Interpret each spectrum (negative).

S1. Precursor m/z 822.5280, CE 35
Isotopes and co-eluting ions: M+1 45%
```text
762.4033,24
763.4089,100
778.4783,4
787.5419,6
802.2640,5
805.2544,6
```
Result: Best ion formula, uncertain: C45H77NO10P-. This scan alone may not settle the call. Much of the strong signal is not assigned to this ion. Retention 5309 s.

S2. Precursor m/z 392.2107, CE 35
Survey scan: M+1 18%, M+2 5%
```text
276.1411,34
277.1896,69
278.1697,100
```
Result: Best ion formula, uncertain: C18H34NO6S-. This scan alone may not settle the call. Estimated probability 0.78. Retention 5387 s.

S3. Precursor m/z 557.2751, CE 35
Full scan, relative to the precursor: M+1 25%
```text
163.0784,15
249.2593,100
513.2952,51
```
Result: Ranked ion formulas (unconfirmed): C22H46N4O8PS-, score 0.27. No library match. Retention 5328 s.

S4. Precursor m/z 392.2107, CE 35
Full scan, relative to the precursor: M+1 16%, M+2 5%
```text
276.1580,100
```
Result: Best ion formula, uncertain: C18H34NO6S-. This scan alone may not settle the call. Estimated probability 0.78. Retention 5391 s.

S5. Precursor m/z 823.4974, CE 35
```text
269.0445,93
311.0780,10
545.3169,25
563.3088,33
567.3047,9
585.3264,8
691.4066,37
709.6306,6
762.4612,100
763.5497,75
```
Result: Best ion formula, uncertain: C41H76O14P-. Retention 5370 s.

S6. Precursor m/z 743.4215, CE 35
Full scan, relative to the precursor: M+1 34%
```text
293.2056,10
294.3633,12
413.3837,12
448.4481,9
507.2062,100 "C22H35O13-"
605.4519,17
646.9875,14
689.3604,8
696.6135,22
714.8727,8
```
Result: Best ion formula, uncertain: C38H63O14-. Estimated probability 0.54. Retention 5302 s.

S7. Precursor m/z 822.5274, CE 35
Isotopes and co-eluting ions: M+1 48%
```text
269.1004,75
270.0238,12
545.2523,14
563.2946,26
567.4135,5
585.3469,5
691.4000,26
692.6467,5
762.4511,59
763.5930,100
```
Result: Best ion formula, uncertain: C45H77NO10P-. Retention 5372 s.

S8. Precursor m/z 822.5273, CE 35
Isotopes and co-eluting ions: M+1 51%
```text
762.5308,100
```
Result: Best ion formula, uncertain: C45H77NO10P-. Retention 5289 s.

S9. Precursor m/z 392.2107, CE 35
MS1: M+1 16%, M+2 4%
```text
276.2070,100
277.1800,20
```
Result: Best ion formula, uncertain: C18H34NO6S-. This scan alone may not settle the call. Much of the strong signal is not assigned to this ion. Retention 5383 s.

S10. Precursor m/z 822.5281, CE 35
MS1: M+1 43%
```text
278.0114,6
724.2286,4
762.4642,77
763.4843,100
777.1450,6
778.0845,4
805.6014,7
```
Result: Best ion formula, uncertain: C45H77NO10P-. This scan alone may not settle the call. Retention 5306 s.

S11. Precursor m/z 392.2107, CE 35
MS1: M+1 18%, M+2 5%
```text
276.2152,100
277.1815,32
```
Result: Best ion formula, uncertain: C18H34NO6S-. This scan alone may not settle the call. Retention 5385 s.

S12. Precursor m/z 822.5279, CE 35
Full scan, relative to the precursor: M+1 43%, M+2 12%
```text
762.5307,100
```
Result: Best ion formula, uncertain: C45H77NO10P-. Retention 5323 s.

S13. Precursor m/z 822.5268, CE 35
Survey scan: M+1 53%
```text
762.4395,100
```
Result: Best ion formula, uncertain: C43H78NNaO10P-. Another ion of the same compound would help confirm this. Retention 5292 s.

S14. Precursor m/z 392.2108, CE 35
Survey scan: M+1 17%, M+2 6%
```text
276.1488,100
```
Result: Ranked ion formulas (unconfirmed): C20H31N3O3P-, score 0.31; C21H31ClN3O2-, score 0.20. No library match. Retention 5341 s.

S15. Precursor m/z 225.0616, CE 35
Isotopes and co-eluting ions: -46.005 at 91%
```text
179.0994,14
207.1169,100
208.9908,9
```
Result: Best ion formula, uncertain: C7H13O8-. Another ion of the same compound would help confirm this. Much of the strong signal is not assigned to this ion. Retention 5287 s.

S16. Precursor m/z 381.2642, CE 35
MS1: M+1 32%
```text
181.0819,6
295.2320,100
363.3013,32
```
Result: Best ion formula, uncertain: C22H37O5-. Much of the strong signal is not assigned to this ion. Retention 5368 s.

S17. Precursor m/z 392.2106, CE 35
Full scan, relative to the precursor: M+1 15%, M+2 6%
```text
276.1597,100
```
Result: Ranked ion formulas (unconfirmed): C18H34NO6S-, score 0.34. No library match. Retention 5339 s.

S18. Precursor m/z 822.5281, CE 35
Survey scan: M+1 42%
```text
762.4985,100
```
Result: Best ion formula, uncertain: C45H77NO10P-. Much of the strong signal is not assigned to this ion. Retention 5295 s.

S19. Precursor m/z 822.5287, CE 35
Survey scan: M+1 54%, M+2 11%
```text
762.4609,48
763.4955,100 "C43H72O9P- loss of C2H5NO"
779.1562,4
805.3912,6
```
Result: Best ion formula, uncertain: C45H77NO10P-. This scan alone may not settle the call. Estimated probability 0.74. Retention 5312 s.

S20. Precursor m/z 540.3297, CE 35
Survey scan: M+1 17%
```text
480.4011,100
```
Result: Best ion formula, uncertain: C25H51NO9P-. This scan alone may not settle the call. Much of the strong signal is not assigned to this ion. Retention 5360 s.

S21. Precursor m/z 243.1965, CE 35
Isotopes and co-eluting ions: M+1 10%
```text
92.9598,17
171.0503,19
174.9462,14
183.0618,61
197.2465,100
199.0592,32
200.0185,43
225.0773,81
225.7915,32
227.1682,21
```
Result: Best ion formula, uncertain: C14H27O3-. Much of the strong signal is not assigned to this ion. Retention 5281 s.

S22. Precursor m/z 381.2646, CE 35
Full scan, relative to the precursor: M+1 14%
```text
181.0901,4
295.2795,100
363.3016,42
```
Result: Best ion formula, uncertain: C22H37O5-. Much of the strong signal is not assigned to this ion. Retention 5365 s.

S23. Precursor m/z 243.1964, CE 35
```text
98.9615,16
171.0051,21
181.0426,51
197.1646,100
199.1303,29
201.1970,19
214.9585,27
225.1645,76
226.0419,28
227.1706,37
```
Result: Best ion formula, uncertain: C14H27O3-. Much of the strong signal is not assigned to this ion. Retention 5309 s.

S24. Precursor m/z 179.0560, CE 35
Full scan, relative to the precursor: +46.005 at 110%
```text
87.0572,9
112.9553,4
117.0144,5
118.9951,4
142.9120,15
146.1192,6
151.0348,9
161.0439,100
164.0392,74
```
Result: Ion C6H11O6-, likely [M-H]- of C6H12O6; structure open. Retention 5288 s.

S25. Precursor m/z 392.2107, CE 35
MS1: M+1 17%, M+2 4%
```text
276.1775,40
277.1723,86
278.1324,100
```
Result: Best ion formula, uncertain: C18H34NO6S-. This scan alone may not settle the call. Estimated probability 0.78. Retention 5382 s.

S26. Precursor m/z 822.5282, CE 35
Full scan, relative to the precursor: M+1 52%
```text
762.5115,100 "C43H73NO8P- loss of C2H4O2"
```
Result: Best ion formula, uncertain: C45H77NO10P-. Estimated probability 0.76. Retention 5317 s.

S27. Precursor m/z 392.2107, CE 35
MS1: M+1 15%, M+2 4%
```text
276.1728,100 "C17H24O3-•"
```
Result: Best ion formula, uncertain: C18H34NO6S-. This scan alone may not settle the call. Estimated probability 0.78. Retention 5393 s.

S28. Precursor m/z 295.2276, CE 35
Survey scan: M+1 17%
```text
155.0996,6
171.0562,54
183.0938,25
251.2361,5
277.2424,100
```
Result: Best ion formula, uncertain: C18H31O3-. This scan alone may not settle the call. Much of the strong signal is not assigned to this ion. Retention 5278 s.

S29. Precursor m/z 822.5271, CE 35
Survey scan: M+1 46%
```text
269.1327,45 "C21H17-"
443.2970,5 "C31H39O2-"
545.3268,10 "C28H50O8P-"
563.1723,14
691.4382,23 "C42H62NO5P-•"
762.4477,100 "C42H67O10P-•"
```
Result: Likely the lipid PC 36:6 (C44H76NO8P, [M+HCOO]-). This scan alone may not settle the call. Estimated probability 0.73. Retention 5344 s.

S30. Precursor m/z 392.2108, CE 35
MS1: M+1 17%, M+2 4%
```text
276.1606,100 "C16H22NO3-"
277.1745,24
```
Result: Best ion formula, uncertain: C18H34NO6S-. This scan alone may not settle the call. Estimated probability 0.78. Retention 5388 s.

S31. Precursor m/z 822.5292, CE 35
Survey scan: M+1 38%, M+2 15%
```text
269.0744,98
311.1165,6
443.1583,5
545.3163,17
563.3011,33 "C27H48O10P-"
673.5259,6
691.3843,47 "C37H58NO9P-•"
762.4365,100
```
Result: Best ion formula, uncertain: C45H77NO10P-. Estimated probability 0.79. Retention 5353 s.

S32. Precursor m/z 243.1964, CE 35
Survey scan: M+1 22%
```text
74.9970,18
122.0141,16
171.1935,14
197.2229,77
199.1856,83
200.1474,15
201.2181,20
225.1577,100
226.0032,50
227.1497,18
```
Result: Best ion formula, uncertain: C14H27O3-. Much of the strong signal is not assigned to this ion. Retention 5304 s.

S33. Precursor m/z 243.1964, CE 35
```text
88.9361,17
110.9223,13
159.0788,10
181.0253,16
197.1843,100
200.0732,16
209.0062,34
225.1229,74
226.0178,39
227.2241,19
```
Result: Best ion formula, uncertain: C14H27O3-. Much of the strong signal is not assigned to this ion. Retention 5279 s.

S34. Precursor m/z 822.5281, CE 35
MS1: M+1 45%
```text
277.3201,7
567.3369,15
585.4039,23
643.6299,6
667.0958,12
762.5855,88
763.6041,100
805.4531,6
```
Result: Best ion formula, uncertain: C45H77NO10P-. Much of the strong signal is not assigned to this ion. Retention 5284 s.

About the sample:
Listed for the study as a whole: Petroselinum crispum, blank sample
MS platform: LTQ-FT (Thermo Fisher Scientific)
Sample metadata: tissue: shoot; organism: Petroselinum crispum; cultivar: Paramount; treatment: cultivation shelf grown
Project: LC-MS analysis of parsley
